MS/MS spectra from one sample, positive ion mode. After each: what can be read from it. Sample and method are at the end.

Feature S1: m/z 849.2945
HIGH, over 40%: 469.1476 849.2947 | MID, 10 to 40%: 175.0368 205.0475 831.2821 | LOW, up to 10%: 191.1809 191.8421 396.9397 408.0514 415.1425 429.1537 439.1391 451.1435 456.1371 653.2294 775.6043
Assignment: Ion formula probably C42H50NaO17+. A better scan would help confirm this. Estimated probability 0.70. tR 5.7 min.
Annotated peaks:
  175.0368 C8H8NaO3+
  191.1809 C14H23+
  205.0475 C9H10NaO4+
  415.1425 C13H28NaO13+
  429.1537 C21H26NaO8+
  451.1435 C16H28NaO13+
  456.1371 C31H20O4+•
  469.1476 C23H26NaO9+
  849.2947 C42H50NaO17+ precursor

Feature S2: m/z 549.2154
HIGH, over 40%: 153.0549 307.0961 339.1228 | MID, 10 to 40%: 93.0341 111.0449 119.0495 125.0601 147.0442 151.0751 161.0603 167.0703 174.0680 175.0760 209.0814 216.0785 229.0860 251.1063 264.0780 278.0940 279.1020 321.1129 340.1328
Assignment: Ion formula probably C31H33O9+. Estimated probability 0.74. tR 5.8 min.
Annotated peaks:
  93.0341 C6H5O+
  111.0449 C6H7O2+
  119.0495 C8H7O+
  125.0601 C7H9O2+
  147.0442 C9H7O2+
  151.0751 C9H11O2+
  153.0549 C8H9O3+
  161.0603 C10H9O2+
  167.0703 C9H11O3+
  174.0680 C11H10O2+•
  175.0760 C11H11O2+
  209.0814 C11H13O4+
  216.0785 C13H12O3+•
  229.0860 C14H13O3+
  264.0780 C17H12O3+•
  278.0940 C18H14O3+•
  279.1020 C18H15O3+
  321.1129 C20H17O4+
  339.1228 C20H19O5+
  340.1328 C20H20O5+•

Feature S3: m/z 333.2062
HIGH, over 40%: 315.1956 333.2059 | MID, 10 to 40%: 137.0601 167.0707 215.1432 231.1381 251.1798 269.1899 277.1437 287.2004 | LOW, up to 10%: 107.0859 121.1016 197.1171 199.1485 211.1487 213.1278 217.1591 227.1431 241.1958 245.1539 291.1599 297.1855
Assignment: Likely formula C20H28O4 ([M+H]+, ion C20H29O4+). Estimated probability 0.82. tR 5.8 min.
Annotated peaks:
  107.0859 C8H11+
  121.1016 C9H13+
  137.0601 C8H9O2+
  167.0707 C9H11O3+
  197.1171 C11H17O3+
  199.1485 C15H19+
  211.1487 C16H19+
  213.1278 C15H17O+
  215.1432 C15H19O+
  217.1591 C15H21O+
  227.1431 C16H19O+
  231.1381 C15H19O2+
  241.1958 C18H25+ (C2H4O4 lost)
  245.1539 C16H21O2+ (C4H8O2 lost)
  251.1798 C19H23+ (CH6O4 lost)
  269.1899 C19H25O+ (CH2O2 + H2O lost)
  277.1437 C16H21O4+ (C4H8 lost)
  291.1599 C17H23O4+ (C3H6 lost)
  297.1855 C20H25O2+ (2 H2O lost)
  315.1956 C20H27O3+ (H2O lost)
  333.2059 C20H29O4+ precursor

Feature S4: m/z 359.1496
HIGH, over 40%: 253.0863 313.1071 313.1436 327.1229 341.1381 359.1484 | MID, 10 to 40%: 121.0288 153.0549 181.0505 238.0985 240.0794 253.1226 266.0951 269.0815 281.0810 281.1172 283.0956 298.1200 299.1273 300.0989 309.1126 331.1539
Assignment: Likely formula C20H22O6 ([M+H]+, ion C20H23O6+). Likely class: 2-arylbenzofuran flavonoids. Estimated probability 0.98. tR 5.9 min.
Annotated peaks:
  121.0288 C7H5O2+
  153.0549 C8H9O3+
  181.0505 C9H9O4+
  240.0794 C15H12O3+•
  253.0863 C16H13O3+
  253.1226 C17H17O2+
  266.0951 C17H14O3+•
  269.0815 C16H13O4+ (C4H10O2 lost)
  281.0810 C17H13O4+ (C3H10O2 lost)
  309.1126 C19H17O4+ (CH6O2 lost)
  313.1436 C19H21O4+ (CH2O2 lost)
  327.1229 C19H19O5+ (CH4O lost)
  359.1484 C20H23O6+ precursor
Structure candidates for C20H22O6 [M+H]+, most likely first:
  COc1cc(-c2cc3cc(CCCO)cc(OC)c3o2)cc(OC)c1O: 0.49
  something else: 0.51

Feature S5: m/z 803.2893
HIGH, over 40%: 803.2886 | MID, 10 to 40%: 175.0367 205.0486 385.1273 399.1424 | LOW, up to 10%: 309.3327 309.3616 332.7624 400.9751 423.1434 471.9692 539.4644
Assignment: Likely formula C41H48O15 ([M+Na]+, ion C41H48NaO15+). Estimated probability 0.84. tR 5.9 min.
Annotated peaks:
  175.0367 C8H8NaO3+
  205.0486 C9H10NaO4+
  385.1273 C19H22NaO7+
  399.1424 C20H24NaO7+
  423.1434 C22H24NaO7+
  803.2886 C41H48NaO15+ precursor
Structure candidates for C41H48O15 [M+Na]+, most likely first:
  COc1cc(C(O)C(CO)Oc2ccc(C(O)C(CO)Oc3c(OC)cc(C4Oc5c(OC)cc(C=CCO)cc5C4CO)cc3OC)cc2OC)ccc1O (in silico): 0.21
  something else: 0.79

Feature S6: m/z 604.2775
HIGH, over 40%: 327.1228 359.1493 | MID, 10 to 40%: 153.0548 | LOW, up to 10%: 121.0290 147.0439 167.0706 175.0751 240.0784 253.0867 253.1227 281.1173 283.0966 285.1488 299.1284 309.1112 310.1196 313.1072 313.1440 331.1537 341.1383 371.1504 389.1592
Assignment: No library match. No formula scored well. By mass alone: 153.0548 C8H9O3+. tR 5.9 min.

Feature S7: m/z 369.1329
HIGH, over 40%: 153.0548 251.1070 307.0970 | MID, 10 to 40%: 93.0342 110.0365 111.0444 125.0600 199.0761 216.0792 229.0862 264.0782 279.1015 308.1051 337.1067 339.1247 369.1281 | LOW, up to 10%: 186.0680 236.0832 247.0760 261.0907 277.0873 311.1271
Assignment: Likely calcium adduct ion: CaC15H25N2O6+. Estimated probability 0.51. tR 5.9 min.

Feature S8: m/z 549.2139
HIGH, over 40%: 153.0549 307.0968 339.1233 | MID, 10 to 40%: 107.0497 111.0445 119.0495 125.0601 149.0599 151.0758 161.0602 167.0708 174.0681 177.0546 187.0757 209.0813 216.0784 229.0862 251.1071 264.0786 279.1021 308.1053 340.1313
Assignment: Ion formula probably C31H33O9+. Estimated probability 0.74. tR 5.9 min.
Annotated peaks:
  107.0497 C7H7O+
  111.0445 C6H7O2+
  119.0495 C8H7O+
  125.0601 C7H9O2+
  149.0599 C9H9O2+
  151.0758 C9H11O2+
  153.0549 C8H9O3+
  161.0602 C10H9O2+
  167.0708 C9H11O3+
  174.0681 C11H10O2+•
  177.0546 C10H9O3+
  187.0757 C12H11O2+
  209.0813 C11H13O4+
  216.0784 C13H12O3+•
  229.0862 C14H13O3+
  251.1071 C17H15O2+
  264.0786 C17H12O3+•
  279.1021 C18H15O3+
  307.0968 C19H15O4+
  308.1053 C19H16O4+•
  339.1233 C20H19O5+
  340.1313 C20H20O5+•

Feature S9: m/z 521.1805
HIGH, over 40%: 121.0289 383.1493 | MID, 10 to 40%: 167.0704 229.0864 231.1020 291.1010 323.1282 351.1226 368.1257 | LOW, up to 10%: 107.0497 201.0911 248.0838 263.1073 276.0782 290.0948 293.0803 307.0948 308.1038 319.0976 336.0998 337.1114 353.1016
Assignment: Likely formula C29H28O9 ([M+H]+, ion C29H29O9+). Estimated probability 0.70. tR 5.9 min.
Annotated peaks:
  107.0497 C7H7O+
  121.0289 C7H5O2+
  167.0704 C9H11O3+
  201.0911 C13H13O2+
  229.0864 C14H13O3+
  231.1020 C14H15O3+
  263.1073 C18H15O2+
  319.0976 C20H15O4+
  323.1282 C20H19O4+
  368.1257 C21H20O6+•
  383.1493 C22H23O6+

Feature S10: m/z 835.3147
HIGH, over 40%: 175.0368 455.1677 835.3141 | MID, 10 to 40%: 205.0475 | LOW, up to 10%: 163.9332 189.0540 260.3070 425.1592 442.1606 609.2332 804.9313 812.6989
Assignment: Likely formula C42H52O16 ([M+Na]+, ion C42H52NaO16+). A better scan would help confirm this. Estimated probability 0.70. tR 5.9 min.
Annotated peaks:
  175.0368 C8H8NaO3+
  205.0475 C9H10NaO4+
  425.1592 C22H26NaO7+
  455.1677 C23H28NaO8+
  835.3141 C42H52NaO16+ precursor
Structure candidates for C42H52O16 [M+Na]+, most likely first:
  COc1cc(C(O)C(CO)Oc2c(OC)cc(C(O)C(CO)Oc3c(OC)cc(C4Oc5c(OC)cc(CCCO)cc5C4CO)cc3OC)cc2OC)ccc1O (in silico): 0.12
  something else: 0.88

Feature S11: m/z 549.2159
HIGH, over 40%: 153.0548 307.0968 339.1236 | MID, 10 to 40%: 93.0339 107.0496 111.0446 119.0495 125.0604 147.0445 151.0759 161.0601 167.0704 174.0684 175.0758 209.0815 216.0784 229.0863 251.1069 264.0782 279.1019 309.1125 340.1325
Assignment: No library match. Ranked ion formulas (unconfirmed): C28H37O9S+ (score 0.20, explains 100%). By mass alone: 153.0548 C8H9O3+, 151.0759 C9H11O2+, 125.0604 C7H9O2+, 111.0446 C6H7O2+, 107.0496 C7H7O+, 93.0339 C6H5O+. tR 5.9 min.

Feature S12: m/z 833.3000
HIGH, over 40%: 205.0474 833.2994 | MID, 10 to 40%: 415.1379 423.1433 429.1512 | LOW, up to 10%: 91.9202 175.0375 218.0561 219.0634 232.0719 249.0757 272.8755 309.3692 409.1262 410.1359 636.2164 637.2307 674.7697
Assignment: Likely formula C42H50O16 ([M+Na]+, ion C42H50NaO16+). Estimated probability 0.79. tR 6.0 min.
Annotated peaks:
  175.0375 C8H8NaO3+
  205.0474 C9H10NaO4+
  415.1379 C20H24NaO8+
  423.1433 C22H24NaO7+
  429.1512 C30H21O3+
  833.2994 C42H50NaO16+ precursor
Structure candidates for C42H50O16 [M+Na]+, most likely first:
  COc1cc(C(O)C(CO)Oc2c(OC)cc(C(O)C(CO)Oc3c(OC)cc(C4Oc5c(OC)cc(C=CCO)cc5C4CO)cc3OC)cc2OC)ccc1O: 0.50
  COc1cc(C(O)C(CO)Oc2c(OC)cc(C3OCC4C(c5cc(OC)c(OC(CO)C(O)c6ccc(O)c(OC)c6)c(OC)c5)OCC34)cc2OC)ccc1O: 0.05
  Phyllostadimer A, COc1cc(C(O)C2COC(c3cc(OC)c(O)c(OC)c3)C(C3COC(C(O)c4ccc(O)c(OC)c4)COC3c3cc(OC)c(O)c(OC)c3)CO2)ccc1O: 0.04
  COc1cc(C(O)C(CO)Oc2c(OC)cc(C3OCC4C(c5cc(OC)c(OC(CO)C(O)c6cccc(O)c6OC)c(OC)c5)OCC34)cc2OC)ccc1O: 0.04
  something else: 0.37

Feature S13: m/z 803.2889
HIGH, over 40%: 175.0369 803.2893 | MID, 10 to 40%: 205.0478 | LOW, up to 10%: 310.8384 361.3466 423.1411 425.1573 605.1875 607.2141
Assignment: Likely formula C41H48O15 ([M+Na]+, ion C41H48NaO15+). A better scan would help confirm this. Estimated probability 0.73. tR 6.0 min.
Annotated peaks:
  175.0369 C8H8NaO3+
  205.0478 C9H10NaO4+
  803.2893 C41H48NaO15+ precursor
Structure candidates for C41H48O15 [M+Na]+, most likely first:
  COc1cc(C(O)C(CO)Oc2ccc(C(O)C(CO)Oc3c(OC)cc(C4Oc5c(OC)cc(C=CCO)cc5C4CO)cc3OC)cc2OC)ccc1O (in silico): 0.15
  something else: 0.85

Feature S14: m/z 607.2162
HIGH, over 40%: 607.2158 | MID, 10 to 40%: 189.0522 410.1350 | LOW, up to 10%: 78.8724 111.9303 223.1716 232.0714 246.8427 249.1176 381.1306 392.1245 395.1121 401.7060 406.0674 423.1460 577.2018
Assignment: Likely formula C31H36O11 ([M+Na]+, ion C31H36NaO11+). A better scan would help confirm this. Estimated probability 0.91. tR 6.0 min.
Annotated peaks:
  189.0522 C9H10NaO3+
  232.0714 C11H13NaO4+•
  392.1245 C21H21NaO6+•
  395.1121 C20H20NaO7+
  410.1350 C21H23NaO7+•
  423.1460 C24H23O7+
  607.2158 C31H36NaO11+ precursor

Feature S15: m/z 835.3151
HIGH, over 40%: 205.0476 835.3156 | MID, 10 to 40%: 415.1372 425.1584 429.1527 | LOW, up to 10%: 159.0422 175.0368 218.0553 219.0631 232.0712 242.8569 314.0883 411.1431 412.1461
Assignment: Likely formula C42H52O16 ([M+Na]+, ion C42H52NaO16+). Estimated probability 0.76. tR 6.0 min.
Annotated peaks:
  159.0422 C8H8NaO2+
  175.0368 C8H8NaO3+
  205.0476 C9H10NaO4+
  415.1372 C20H24NaO8+
  425.1584 C22H26NaO7+
  429.1527 C21H26NaO8+
  835.3156 C42H52NaO16+ precursor
Structure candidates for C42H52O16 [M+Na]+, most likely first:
  COc1cc(C(O)C(CO)Oc2c(OC)cc(C(O)C(CO)Oc3c(OC)cc(C4Oc5c(OC)cc(CCCO)cc5C4CO)cc3OC)cc2OC)ccc1O (in silico): 0.20
  something else: 0.80

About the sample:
Organism or sample type: Mus musculus
Acquired on: Q Exactive
Study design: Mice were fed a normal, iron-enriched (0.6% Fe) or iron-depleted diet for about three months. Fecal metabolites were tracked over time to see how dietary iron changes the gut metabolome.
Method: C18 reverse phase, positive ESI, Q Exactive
Material: feces
Health: healthy
Extract: methanol-water (4:1)
Data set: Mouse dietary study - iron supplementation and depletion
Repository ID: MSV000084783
